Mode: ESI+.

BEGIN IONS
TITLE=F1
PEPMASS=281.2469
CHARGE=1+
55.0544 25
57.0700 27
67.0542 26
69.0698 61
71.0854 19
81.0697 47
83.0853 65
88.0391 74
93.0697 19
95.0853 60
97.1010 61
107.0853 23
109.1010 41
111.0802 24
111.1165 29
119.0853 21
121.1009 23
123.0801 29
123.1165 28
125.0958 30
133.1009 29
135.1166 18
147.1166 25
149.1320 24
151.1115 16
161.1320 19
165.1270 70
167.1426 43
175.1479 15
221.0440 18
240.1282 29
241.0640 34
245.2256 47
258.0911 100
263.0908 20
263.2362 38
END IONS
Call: Ion formula C18H33O2+; adduct and structure open. Retention time: 169 s.
Assigned peaks: m/z 263.2362 C18H31O+ loss of H2O; m/z 245.2256 C18H29+ loss of 2 H2O; m/z 167.1426 C11H19O+ loss of C7H14O; m/z 165.1270 C11H17O+ loss of C7H16O; m/z 151.1115 C10H15O+ loss of C8H18O; m/z 149.1320 C11H17+ loss of C7H16O2; m/z 147.1166 C11H15+ loss of C7H18O2; m/z 135.1166 C10H15+ loss of C8H18O2; m/z 133.1009 C10H13+ loss of C8H20O2; m/z 125.0958 C8H13O+ loss of C10H20O; m/z 123.1165 C9H15+ loss of C9H18O2; m/z 123.0801 C8H11O+ loss of C10H22O; m/z 119.0853 C9H11+ loss of C9H22O2; m/z 111.1165 C8H15+ loss of C10H18O2; m/z 111.0802 C7H11O+ loss of C11H22O; m/z 109.1010 C8H13+ loss of C10H20O2; m/z 107.0853 C8H11+ loss of C10H22O2; m/z 97.1010 C7H13+ loss of C11H20O2; m/z 95.0853 C7H11+ loss of C11H22O2; m/z 93.0697 C7H9+ loss of C11H24O2; m/z 83.0853 C6H11+ loss of C12H22O2; m/z 81.0697 C6H9+; m/z 71.0854 C5H11+; m/z 69.0698 C5H9+; m/z 67.0542 C5H7+; m/z 57.0700 C4H9+; m/z 55.0544 C4H7+

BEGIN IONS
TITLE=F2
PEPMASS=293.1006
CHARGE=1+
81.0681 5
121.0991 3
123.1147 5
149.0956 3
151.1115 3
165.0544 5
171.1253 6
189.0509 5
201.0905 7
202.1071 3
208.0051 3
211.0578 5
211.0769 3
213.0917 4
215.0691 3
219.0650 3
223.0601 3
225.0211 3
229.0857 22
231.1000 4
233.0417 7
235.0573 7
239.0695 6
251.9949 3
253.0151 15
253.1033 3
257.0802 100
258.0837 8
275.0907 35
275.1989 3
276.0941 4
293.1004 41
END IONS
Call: Tentatively Altenuene, COc1cc(O)c2c(c1)C1=CC(O)C(O)CC1(C)OC2=O or a related isomer (C15H16O6, [M+H]+). A better scan would help confirm this. Retention time: 166 s.
Chance of each structure for C15H16O6 [M+H]+: Altenuene, COc1cc(O)c2c(c1)C1=CC(O)C(O)CC1(C)OC2=O (0.44); none of these (0.56)
Assigned peaks: m/z 293.1004 precursor; m/z 275.0907 C15H15O5+ loss of H2O; m/z 257.0802 C15H13O4+ loss of 2 H2O; m/z 239.0695 C15H11O3+ loss of 3 H2O; m/z 229.0857 C14H13O3+ loss of CH2O2 + H2O; m/z 201.0905 C13H13O2+ loss of C2H4O4; m/z 165.0544 C9H9O3+ loss of C6H8O3

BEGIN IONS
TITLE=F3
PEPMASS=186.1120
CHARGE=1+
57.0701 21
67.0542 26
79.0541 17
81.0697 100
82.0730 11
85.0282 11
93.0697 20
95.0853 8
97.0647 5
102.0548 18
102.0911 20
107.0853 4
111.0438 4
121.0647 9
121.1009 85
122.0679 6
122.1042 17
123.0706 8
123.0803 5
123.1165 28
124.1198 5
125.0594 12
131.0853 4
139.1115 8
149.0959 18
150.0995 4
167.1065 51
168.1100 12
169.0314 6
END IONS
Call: Ion C9H16NO3+, likely [M+H]+ of C9H15NO3; structure open. A better scan would help confirm this. Retention time: 145 s.
Chance of each structure for C9H15NO3 [M+H]+: CC(=O)CC(=O)NC(=O)CC(C)C (in silico) (0.06); 2-methyl-N-(3-oxobutanoyl)butanamide, CCC(C)C(=O)NC(=O)CC(C)=O (0.05); N-(3-oxobutanoyl)pentanamide, CCCCC(=O)NC(=O)CC(C)=O (0.04); none of these (0.85)
Assigned peaks: m/z 125.0594 C7H9O2+ loss of C2H7NO; m/z 123.0803 C8H11O+ loss of CH5NO2; m/z 121.0647 C8H9O+ loss of CH7NO2; m/z 111.0438 C6H7O2+ loss of C3H9NO; m/z 107.0853 C8H11+ loss of CH5NO3; m/z 102.0911 C5H12NO+ loss of C4H4O2; m/z 102.0548 C4H8NO2+ loss of C5H8O; m/z 97.0647 C6H9O+ loss of C3H7NO2; m/z 95.0853 C7H11+ loss of C2H5NO3; m/z 93.0697 C7H9+ loss of C2H7NO3; m/z 85.0282 C4H5O2+ loss of C5H11NO; m/z 81.0697 C6H9+ loss of C3H7NO3; m/z 79.0541 C6H7+ loss of C3H9NO3; m/z 67.0542 C5H7+ loss of C4H9NO3; m/z 57.0701 C4H9+ loss of C5H7NO3

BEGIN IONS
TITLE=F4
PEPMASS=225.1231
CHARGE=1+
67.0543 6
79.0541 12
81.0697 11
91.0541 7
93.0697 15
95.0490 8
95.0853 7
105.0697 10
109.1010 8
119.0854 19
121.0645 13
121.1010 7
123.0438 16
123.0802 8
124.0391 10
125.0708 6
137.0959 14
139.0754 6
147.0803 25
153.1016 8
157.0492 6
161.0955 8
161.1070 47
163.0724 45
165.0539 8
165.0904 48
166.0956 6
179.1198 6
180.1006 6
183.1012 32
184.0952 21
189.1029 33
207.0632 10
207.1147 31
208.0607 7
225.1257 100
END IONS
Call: Neutral losses: 2 H2O to 189.1029, CH3NO to 180.1006, CH2O2 + H2O to 161.1070. Low-mass fragments fit 161.1070 C10H13N2+, 153.1016 C8H13N2O+, 139.0754 C8H11O2+, 137.0959 C9H13O+, 125.0708 C6H9N2O+, 124.0391 C6H6NO2+, 123.0802 C8H11O+, 123.0438 C7H7O2+, 121.0645 C8H9O+, 119.0854 C9H11+, 109.1010 C8H13+, 105.0697 C8H9+, 95.0853 C7H11+, 95.0490 C6H7O+, 93.0697 C7H9+, 91.0541 C7H7+, 81.0697 C6H9+, 79.0541 C6H7+, 67.0543 C5H7+. Retention time: 154 s.

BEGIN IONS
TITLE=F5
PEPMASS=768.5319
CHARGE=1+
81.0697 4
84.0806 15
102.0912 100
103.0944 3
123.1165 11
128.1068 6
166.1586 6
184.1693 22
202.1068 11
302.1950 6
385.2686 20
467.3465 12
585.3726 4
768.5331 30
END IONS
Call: Low-mass fragments fit 166.1586 C11H20N+, 128.1068 C7H14NO+, 123.1165 C9H15+, 102.0912 C5H12NO+, 84.0806 C5H10N+. Often a marker: 84.0806 (lysine or pipecolate immonium); isomers are possible. Retention time: 164 s.

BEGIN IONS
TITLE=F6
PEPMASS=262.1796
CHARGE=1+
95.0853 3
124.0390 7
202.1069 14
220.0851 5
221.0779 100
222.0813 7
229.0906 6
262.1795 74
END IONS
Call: Best ion formula, uncertain: C16H24NO2+. A better scan would help confirm this. Much of the strong signal is not assigned to this ion. Retention time: 146 s.

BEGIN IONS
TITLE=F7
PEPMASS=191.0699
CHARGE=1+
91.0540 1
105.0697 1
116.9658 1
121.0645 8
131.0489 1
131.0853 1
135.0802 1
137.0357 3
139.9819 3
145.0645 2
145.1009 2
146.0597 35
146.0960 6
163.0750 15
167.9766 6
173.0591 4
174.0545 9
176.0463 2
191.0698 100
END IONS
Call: Probably not a sample metabolite as such: calcium adduct ion, CaC5H15N2O3+. Retention time: 153 s.

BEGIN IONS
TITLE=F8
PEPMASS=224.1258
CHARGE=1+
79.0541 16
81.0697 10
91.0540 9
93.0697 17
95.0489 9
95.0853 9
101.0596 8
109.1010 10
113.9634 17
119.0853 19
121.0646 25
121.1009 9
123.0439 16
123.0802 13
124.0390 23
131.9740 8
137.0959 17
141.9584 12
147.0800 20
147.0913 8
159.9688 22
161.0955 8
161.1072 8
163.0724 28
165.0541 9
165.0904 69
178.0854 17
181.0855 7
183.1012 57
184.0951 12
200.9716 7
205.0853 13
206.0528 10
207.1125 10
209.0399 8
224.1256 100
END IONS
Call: Best ion formula, uncertain: C10H19NNaO3+. This ion alone may not settle the call. Retention time: 156 s.
Assigned peaks: m/z 224.1256 precursor; m/z 183.1012 C10H15O3+ loss of H4NNa; m/z 165.0904 C10H13O2+ loss of H6NNaO; m/z 163.0724 C8H12NaO2+ loss of C2H7NO; m/z 147.0800 C10H11O+ loss of H8NNaO2; m/z 137.0959 C9H13O+ loss of CH6NNaO2; m/z 123.0802 C8H11O+ loss of C2H8NNaO2; m/z 123.0439 C7H7O2+ loss of C3H12NNaO; m/z 121.0646 C8H9O+ loss of C2H10NNaO2; m/z 119.0853 C9H11+ loss of CH8NNaO3; m/z 109.1010 C8H13+ loss of C2H6NNaO3; m/z 101.0596 C5H9O2+ loss of C5H10NNaO; m/z 95.0853 C7H11+ loss of C3H8NNaO3; m/z 95.0489 C6H7O+ loss of C4H12NNaO2; m/z 93.0697 C7H9+ loss of C3H10NNaO3; m/z 91.0540 C7H7+ loss of C3H12NNaO3; m/z 81.0697 C6H9+ loss of C4H10NNaO3; m/z 79.0541 C6H7+ loss of C4H12NNaO3

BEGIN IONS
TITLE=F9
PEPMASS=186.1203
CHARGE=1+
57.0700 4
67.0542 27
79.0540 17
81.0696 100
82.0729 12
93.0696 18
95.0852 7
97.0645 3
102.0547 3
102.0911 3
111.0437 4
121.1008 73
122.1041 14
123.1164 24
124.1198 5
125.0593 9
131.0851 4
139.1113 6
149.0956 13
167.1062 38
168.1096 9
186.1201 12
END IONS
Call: Ion C10H17O3+, likely [M+H]+ of C10H16O3; structure open. What was isolated is the M+1 isotope of that ion. Retention time: 159 s.

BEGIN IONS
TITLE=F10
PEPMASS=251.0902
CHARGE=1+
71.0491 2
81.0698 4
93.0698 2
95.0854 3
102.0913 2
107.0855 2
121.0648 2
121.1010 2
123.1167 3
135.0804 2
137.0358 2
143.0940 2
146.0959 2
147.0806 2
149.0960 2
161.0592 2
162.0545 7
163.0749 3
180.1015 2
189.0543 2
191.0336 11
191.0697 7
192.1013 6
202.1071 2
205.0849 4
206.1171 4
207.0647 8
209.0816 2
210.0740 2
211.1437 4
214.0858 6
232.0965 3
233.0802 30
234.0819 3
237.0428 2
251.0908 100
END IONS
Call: Best ion formula, uncertain: C13H15O5+. Retention time: 166 s.
Chance of each structure for C13H14O5 [M+H]+: Citrinin, CC1=C2C(=COC(C)C2C)C(=O)C(C(=O)O)=C1O (0.15); none of these (0.85)
Assigned peaks: m/z 251.0908 precursor; m/z 233.0802 C13H13O4+ loss of H2O; m/z 207.0647 C11H11O4+ loss of C2H4O; m/z 205.0849 C12H13O3+ loss of CH2O2; m/z 191.0697 C11H11O3+ loss of C2H4O2; m/z 191.0336 C10H7O4+ loss of C3H8O; m/z 189.0543 C11H9O3+ loss of C2H6O2; m/z 163.0749 C10H11O2+ loss of C3H4O3; m/z 161.0592 C10H9O2+ loss of C3H6O3; m/z 149.0960 C10H13O+ loss of C3H2O4; m/z 147.0806 C10H11O+ loss of C3H4O4; m/z 135.0804 C9H11O+ loss of C4H4O4; m/z 121.0648 C8H9O+ loss of C5H6O4; m/z 107.0855 C8H11+ loss of C5H4O5; m/z 95.0854 C7H11+ loss of C6H4O5; m/z 93.0698 C7H9+ loss of C6H6O5; m/z 81.0698 C6H9+ loss of C7H6O5; m/z 71.0491 C4H7O+ loss of C9H8O4

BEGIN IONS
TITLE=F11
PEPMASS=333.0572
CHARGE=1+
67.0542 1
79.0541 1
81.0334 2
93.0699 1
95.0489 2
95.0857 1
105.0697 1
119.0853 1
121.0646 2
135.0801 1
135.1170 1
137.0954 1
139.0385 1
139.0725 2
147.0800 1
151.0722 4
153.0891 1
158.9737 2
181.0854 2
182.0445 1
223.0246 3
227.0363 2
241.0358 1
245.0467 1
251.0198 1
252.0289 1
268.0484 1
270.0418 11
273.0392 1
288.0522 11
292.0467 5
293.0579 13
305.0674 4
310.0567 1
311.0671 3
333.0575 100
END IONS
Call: Best ion formula, uncertain: C14H14NaO8+. This ion alone may not settle the call. Retention time: 157 s.

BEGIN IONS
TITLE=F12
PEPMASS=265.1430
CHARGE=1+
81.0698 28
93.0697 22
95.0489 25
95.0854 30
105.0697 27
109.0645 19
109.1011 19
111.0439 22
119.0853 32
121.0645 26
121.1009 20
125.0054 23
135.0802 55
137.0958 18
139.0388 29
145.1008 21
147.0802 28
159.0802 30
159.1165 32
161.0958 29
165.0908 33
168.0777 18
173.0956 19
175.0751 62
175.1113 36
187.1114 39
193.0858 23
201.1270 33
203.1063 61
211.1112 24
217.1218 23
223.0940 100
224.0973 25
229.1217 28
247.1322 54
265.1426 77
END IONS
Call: Ion C15H21O4+, likely [M+H]+ of C15H20O4; structure open. Retention time: 153 s.
Assigned peaks: m/z 265.1426 precursor; m/z 247.1322 C15H19O3+ loss of H2O; m/z 229.1217 C15H17O2+ loss of 2 H2O; m/z 217.1218 C14H17O2+ loss of CH4O2; m/z 211.1112 C15H15O+ loss of 3 H2O; m/z 203.1063 C13H15O2+ loss of C2H6O2; m/z 201.1270 C14H17O+ loss of CH2O2 + H2O; m/z 193.0858 C11H13O3+ loss of C4H8O; m/z 187.1114 C13H15O+ loss of C2H6O3; m/z 175.1113 C12H15O+ loss of C3H6O3; m/z 175.0751 C11H11O2+ loss of C4H10O2; m/z 173.0956 C12H13O+ loss of C3H8O3; m/z 168.0777 C9H12O3+•; m/z 165.0908 C10H13O2+ loss of C5H8O2; m/z 161.0958 C11H13O+ loss of C4H8O3; m/z 159.1165 C12H15+ loss of C3H6O4; m/z 159.0802 C11H11O+ loss of C4H10O3; m/z 147.0802 C10H11O+ loss of C5H10O3; m/z 145.1008 C11H13+ loss of C4H8O4; m/z 139.0388 C7H7O3+ loss of C8H14O; m/z 137.0958 C9H13O+ loss of C6H8O3; m/z 135.0802 C9H11O+ loss of C6H10O3; m/z 121.0645 C8H9O+ loss of C7H12O3; m/z 119.0853 C9H11+ loss of C6H10O4; m/z 111.0439 C6H7O2+ loss of C9H14O2; m/z 109.1011 C8H13+ loss of C7H8O4; m/z 109.0645 C7H9O+ loss of C8H12O3; m/z 105.0697 C8H9+ loss of C7H12O4; m/z 95.0854 C7H11+ loss of C8H10O4; m/z 95.0489 C6H7O+ loss of C9H14O3; m/z 93.0697 C7H9+ loss of C8H12O4; m/z 81.0698 C6H9+ loss of C9H12O4

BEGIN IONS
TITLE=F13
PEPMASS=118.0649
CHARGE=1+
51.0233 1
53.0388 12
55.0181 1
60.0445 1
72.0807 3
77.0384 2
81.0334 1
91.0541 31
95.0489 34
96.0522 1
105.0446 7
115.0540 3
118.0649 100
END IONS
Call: Ion formula C8H8N+; adduct and structure open. Retention time: 171 s.
Assigned peaks: m/z 118.0649 precursor; m/z 91.0541 C7H7+ loss of HCN; m/z 77.0384 C6H5+ loss of C2H3N; m/z 53.0388 C4H5+ loss of C4H3N

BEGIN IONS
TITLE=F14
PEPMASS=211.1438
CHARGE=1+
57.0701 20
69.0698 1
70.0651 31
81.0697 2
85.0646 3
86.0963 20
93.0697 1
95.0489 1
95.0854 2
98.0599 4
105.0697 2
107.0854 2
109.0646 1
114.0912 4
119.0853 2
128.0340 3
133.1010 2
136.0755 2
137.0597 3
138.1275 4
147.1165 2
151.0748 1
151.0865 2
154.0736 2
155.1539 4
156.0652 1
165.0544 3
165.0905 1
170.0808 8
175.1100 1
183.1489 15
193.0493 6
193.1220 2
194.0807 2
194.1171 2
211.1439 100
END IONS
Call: Tentatively Cyclo(proline-leucine), CC(C)CC1NC(=O)C2CCCN2C1=O or a related isomer (C11H18N2O2, [M+H]+). Class: Carboxylic acids and derivatives. Retention time: 156 s.
Chance of each structure for C11H18N2O2 [M+H]+: Cyclo(proline-leucine), CC(C)CC1NC(=O)C2CCCN2C1=O (0.63); none of these (0.37)
Assigned peaks: m/z 211.1439 precursor; m/z 194.1171 C11H16NO2+ loss of NH3; m/z 183.1489 C10H19N2O+ loss of CO; m/z 165.0905 C10H13O2+ loss of CH6N2; m/z 155.1539 C9H19N2+ loss of C2O2; m/z 151.0865 C8H11N2O+ loss of C3H8O; m/z 151.0748 C9H11O2+ loss of C2H8N2; m/z 138.1275 C9H16N+ loss of C2H3NO2; m/z 137.0597 C8H9O2+ loss of C3H10N2; m/z 136.0755 C8H10NO+ loss of C3H9NO; m/z 133.1010 C10H13+ loss of CH6N2O2; m/z 119.0853 C9H11+ loss of C2H8N2O2; m/z 114.0912 C6H12NO+ loss of C5H7NO; m/z 109.0646 C7H9O+ loss of C4H10N2O; m/z 107.0854 C8H11+ loss of C3H8N2O2; m/z 105.0697 C8H9+ loss of C3H10N2O2; m/z 98.0599 C5H8NO+ loss of C6H11NO; m/z 95.0854 C7H11+ loss of C4H8N2O2; m/z 95.0489 C6H7O+ loss of C5H12N2O; m/z 93.0697 C7H9+ loss of C4H10N2O2; m/z 86.0963 C5H12N+ loss of C6H7NO2; m/z 85.0646 C5H9O+ loss of C6H10N2O; m/z 81.0697 C6H9+ loss of C5H10N2O2; m/z 70.0651 C4H8N+ loss of C7H11NO2; m/z 69.0698 C5H9+ loss of C6H10N2O2; m/z 57.0701 C4H9+ loss of C7H10N2O2

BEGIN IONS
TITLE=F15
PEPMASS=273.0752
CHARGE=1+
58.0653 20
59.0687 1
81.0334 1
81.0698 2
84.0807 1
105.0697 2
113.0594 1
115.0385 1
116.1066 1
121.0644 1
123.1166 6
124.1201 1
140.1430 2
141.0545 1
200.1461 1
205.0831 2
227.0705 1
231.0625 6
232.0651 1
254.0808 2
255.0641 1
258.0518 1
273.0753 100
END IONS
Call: Best ion formula, uncertain: C15H13O5+. Retention time: 150 s.

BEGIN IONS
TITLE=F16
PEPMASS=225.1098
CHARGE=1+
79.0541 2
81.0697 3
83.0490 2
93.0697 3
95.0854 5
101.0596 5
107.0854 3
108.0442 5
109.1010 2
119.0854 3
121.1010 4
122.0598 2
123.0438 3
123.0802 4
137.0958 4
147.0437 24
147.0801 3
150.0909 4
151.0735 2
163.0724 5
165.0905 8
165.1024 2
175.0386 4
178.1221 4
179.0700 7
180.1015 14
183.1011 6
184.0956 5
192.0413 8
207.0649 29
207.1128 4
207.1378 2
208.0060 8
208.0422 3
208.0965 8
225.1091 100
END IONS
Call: Best ion formula, uncertain: C10H18NaO4+. This ion alone may not settle the call. Retention time: 172 s.

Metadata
Source: Alternaria
Acquired on: Q Exactive
Study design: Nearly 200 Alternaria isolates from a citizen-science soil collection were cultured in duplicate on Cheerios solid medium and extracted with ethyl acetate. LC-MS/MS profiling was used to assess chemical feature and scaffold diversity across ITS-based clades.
Time: 3 weeks
Extract: ethyl acetate
Method: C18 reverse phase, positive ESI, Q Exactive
Material: fungal culture extract
Project: Chemical and Genetic Fungal Diversity
MassIVE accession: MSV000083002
